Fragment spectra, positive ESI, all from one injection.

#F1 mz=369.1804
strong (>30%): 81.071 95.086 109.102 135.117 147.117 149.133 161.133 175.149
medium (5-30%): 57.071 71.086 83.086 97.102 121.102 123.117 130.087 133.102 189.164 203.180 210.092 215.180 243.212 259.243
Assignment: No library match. Tentative formulas, best first: C21H25N2O4+, score 0.75. Top candidate: [M+H]+ of C21H24N2O4. Assuming C21H25N2O4+: assigned ions: 210.092 C14H12NO+, 189.164 C14H21+, 175.149 C13H19+, 161.133 C12H17+, 149.133 C11H17+, 147.117 C11H15+, 135.117 C10H15+, 133.102 C10H13+, 130.087 C6H12NO2+, 123.117 C9H15+, 121.102 C9H13+, 109.102 C8H13+, 97.102 C7H13+, 95.086 C7H11+, 83.086 C6H11+, 81.071 C6H9+, 71.086 C5H11+, 57.071 C4H9+. RT = 12.7 min

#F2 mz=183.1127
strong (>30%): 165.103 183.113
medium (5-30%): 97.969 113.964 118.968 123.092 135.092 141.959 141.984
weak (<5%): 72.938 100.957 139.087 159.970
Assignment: Tentative composition C9H15N2O2+. Estimated probability 0.71. RT = 12.7 min.
Assigned peaks: 183.113: C9H15N2O2+ (precursor) | 165.103: C9H13N2O+ (loss of H2O) | 139.087: C7H11N2O+ (loss of C2H4O) | 135.092: C8H11N2+ (loss of CH4O2) | 123.092: C7H11N2+ (loss of C2H4O2)

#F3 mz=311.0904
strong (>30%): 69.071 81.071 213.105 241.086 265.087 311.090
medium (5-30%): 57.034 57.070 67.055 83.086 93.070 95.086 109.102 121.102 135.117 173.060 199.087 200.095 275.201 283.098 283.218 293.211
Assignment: Tentative composition C18H15O5+. RT = 12.7 min

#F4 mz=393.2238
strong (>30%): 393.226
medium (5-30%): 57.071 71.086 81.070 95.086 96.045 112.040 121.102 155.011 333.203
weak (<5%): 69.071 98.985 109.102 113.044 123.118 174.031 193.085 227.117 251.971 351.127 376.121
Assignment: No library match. No formula scored well. Low-mass fragments fit 123.118 C9H15+, 121.102 C9H13+, 112.040 C5H6NO2+, 96.045 C5H6NO+, 95.086 C7H11+, 81.070 C6H9+, 71.086 C5H11+, 57.071 C4H9+. RT = 12.7 min

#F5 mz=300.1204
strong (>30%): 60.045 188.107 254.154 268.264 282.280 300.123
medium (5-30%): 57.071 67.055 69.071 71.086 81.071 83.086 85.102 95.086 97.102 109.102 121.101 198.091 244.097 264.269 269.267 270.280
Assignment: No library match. No formula scored well. Low-mass fragments fit 121.101 C9H13+, 109.102 C8H13+, 97.102 C7H13+, 95.086 C7H11+, 85.102 C6H13+, 83.086 C6H11+, 81.071 C6H9+, 71.086 C5H11+, 69.071 C5H9+, 67.055 C5H7+, 60.045 C2H6NO+, 57.071 C4H9+. RT = 12.7 min

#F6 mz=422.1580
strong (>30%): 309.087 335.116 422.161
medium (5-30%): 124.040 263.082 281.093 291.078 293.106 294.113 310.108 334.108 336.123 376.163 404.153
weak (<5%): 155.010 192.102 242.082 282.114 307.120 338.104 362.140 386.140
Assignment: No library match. No formula scored well. Low-mass fragments fit 124.040 C6H6NO2+. RT = 12.7 min

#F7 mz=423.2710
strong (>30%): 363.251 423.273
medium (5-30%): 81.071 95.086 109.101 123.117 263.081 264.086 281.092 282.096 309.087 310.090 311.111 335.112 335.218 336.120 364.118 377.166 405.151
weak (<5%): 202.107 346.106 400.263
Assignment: Tentative composition C22H40NaO6+. RT = 12.7 min

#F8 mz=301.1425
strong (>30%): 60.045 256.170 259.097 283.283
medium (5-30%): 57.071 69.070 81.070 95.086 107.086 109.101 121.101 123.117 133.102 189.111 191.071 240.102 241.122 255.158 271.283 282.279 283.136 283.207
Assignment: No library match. No formula scored well. Mass differences fit C3H6 to 259.097. Low-mass fragments fit 133.102 C10H13+, 123.117 C9H15+, 121.101 C9H13+, 109.101 C8H13+, 107.086 C8H11+, 95.086 C7H11+, 81.070 C6H9+, 69.070 C5H9+, 60.045 C2H6NO+, 57.071 C4H9+. RT = 12.7 min

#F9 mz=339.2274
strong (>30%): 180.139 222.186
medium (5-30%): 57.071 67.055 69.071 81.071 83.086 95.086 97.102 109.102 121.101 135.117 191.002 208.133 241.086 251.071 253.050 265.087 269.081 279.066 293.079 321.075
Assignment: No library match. Tentative formulas, best first: C18H31N2O4+, score 0.53. Top candidate: [M+H]+ of C18H30N2O4. Assuming C18H31N2O4+: main product ions: 222.186 C14H24NO+, 208.133 C12H18NO2+, 180.139 C11H18NO+, 135.117 C10H15+, 121.101 C9H13+, 109.102 C8H13+, 97.102 C7H13+, 95.086 C7H11+, 83.086 C6H11+, 81.071 C6H9+, 69.071 C5H9+, 67.055 C5H7+, 57.071 C4H9+. RT = 12.7 min

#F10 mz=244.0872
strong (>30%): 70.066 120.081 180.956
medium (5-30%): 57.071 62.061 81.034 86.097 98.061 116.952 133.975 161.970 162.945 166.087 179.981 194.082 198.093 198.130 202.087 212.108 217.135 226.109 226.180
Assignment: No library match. No formula scored well. Low-mass fragments fit 120.081 C8H10N+, 98.061 C5H8NO+, 86.097 C5H12N+, 70.066 C4H8N+, 62.061 C2H8NO+, 57.071 C4H9+. Possible markers: 120.081 (phenylalanine immonium), 70.066 (proline immonium). RT = 12.7 min

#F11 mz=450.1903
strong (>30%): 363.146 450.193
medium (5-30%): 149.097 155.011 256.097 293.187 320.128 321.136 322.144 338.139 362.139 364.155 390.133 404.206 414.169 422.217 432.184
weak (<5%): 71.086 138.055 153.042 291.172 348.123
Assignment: Tentative composition C26H28NO6+. RT = 12.7 min

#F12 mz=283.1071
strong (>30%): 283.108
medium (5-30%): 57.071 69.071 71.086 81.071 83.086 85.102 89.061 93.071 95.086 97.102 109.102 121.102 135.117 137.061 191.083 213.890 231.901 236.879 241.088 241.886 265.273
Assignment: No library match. No formula scored well. Low-mass fragments fit 137.061 C8H9O2+, 135.117 C10H15+, 121.102 C9H13+, 109.102 C8H13+, 97.102 C7H13+, 95.086 C7H11+, 93.071 C7H9+, 89.061 C4H9O2+, 85.102 C6H13+, 83.086 C6H11+, 81.071 C6H9+, 71.086 C5H11+, 69.071 C5H9+, 57.071 C4H9+. Possible markers: 89.061 (polyethylene glycol unit). RT = 12.7 min

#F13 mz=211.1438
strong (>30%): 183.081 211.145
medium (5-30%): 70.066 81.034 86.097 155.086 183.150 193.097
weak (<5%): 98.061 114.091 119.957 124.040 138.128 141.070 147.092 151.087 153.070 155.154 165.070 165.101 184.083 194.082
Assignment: Ion C11H19N2O2+, likely [M+H]+ of C11H18N2O2; structure open. Estimated probability 0.88. RT = 12.7 min.
Structure candidates for C11H18N2O2 [M+H]+, most likely first: 12% Cyclo(proline-leucine), CC(C)CC1NC(=O)C2CCCN2C1=O | 88% not listed
Assigned peaks: 211.145: C11H19N2O2+ (precursor) | 183.150: C10H19N2O+ (loss of CO) | 155.154: C9H19N2+ (loss of C2O2) | 151.087: C8H11N2O+ (loss of C3H8O) | 147.092: C9H11N2+ (loss of C2H8O2) | 138.128: C9H16N+ (loss of C2H3NO2) | 124.040: C6H6NO2+ (loss of C5H13N) | 98.061: C5H8NO+ | 86.097: C5H12N+ | 81.034: C5H5O+ | 70.066: C4H8N+

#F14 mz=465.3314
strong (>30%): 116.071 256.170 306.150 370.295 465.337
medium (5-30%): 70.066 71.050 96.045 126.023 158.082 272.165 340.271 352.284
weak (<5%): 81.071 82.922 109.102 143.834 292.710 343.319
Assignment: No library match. No formula scored well. Low-mass fragments fit 158.082 C7H12NO3+, 116.071 C5H10NO2+, 96.045 C5H6NO+, 71.050 C4H7O+, 70.066 C4H8N+. RT = 12.7 min

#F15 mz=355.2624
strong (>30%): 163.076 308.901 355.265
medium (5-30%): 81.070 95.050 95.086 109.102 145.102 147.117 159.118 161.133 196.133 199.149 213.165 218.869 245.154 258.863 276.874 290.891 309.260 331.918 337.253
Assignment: Ion C24H35O2+, likely [M+H-2H2O]+ of C24H38O4; structure open. Estimated probability 0.75. RT = 12.7 min.
Assigned peaks: 355.265: C24H35O2+ (precursor) | 337.253: C24H33O+ (loss of H2O) | 309.260: C23H33+ (loss of CH2O2) | 245.154: C16H21O2+ | 213.165: C16H21+ | 199.149: C15H19+ | 163.076: C10H11O2+ | 161.133: C12H17+ | 159.118: C12H15+ | 147.117: C11H15+ | 145.102: C11H13+ | 109.102: C8H13+ | 95.086: C7H11+ | 95.050: C6H7O+ | 81.070: C6H9+

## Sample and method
Source given for the study: cereal vinegar sediment (food)
MS platform: Q Exactive HF-X
Preparation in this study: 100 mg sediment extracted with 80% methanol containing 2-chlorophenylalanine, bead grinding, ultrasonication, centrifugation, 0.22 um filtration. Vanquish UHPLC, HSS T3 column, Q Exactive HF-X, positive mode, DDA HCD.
Run details: extract: 80% methanol; method: positive mode, HSS T3, Q Exactive HF-X; material: cereal vinegar sediment
Data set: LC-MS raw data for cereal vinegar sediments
